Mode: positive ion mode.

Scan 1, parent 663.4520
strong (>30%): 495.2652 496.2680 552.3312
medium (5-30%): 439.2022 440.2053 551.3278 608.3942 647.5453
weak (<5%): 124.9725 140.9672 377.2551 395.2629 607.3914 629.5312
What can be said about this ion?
Composition C42H64O4P+; not identified further. Retention time: 34.0 min.

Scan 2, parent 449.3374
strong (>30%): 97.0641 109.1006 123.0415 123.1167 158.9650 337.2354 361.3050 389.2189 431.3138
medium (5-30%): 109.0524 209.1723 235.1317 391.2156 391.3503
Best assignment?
Low-mass fragments fit 123.1167 C9H15+, 109.1006 C8H13+. Retention time: 34.0 min.

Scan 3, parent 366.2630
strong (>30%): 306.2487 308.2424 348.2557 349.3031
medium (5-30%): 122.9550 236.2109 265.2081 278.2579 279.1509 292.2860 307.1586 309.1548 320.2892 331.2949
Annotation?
Tentative composition C21H36NO4+. Some main peaks are unassigned, so the spectrum may be mixed. Retention time: 34.0 min.

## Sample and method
Organism: Homo sapiens
Acquired on: LTQ Velos ETD
Clinical group: undiagnosed disease patient or family member
Method: lipidomics LC-MS/MS positive mode
Material: cerebrospinal fluid
Title: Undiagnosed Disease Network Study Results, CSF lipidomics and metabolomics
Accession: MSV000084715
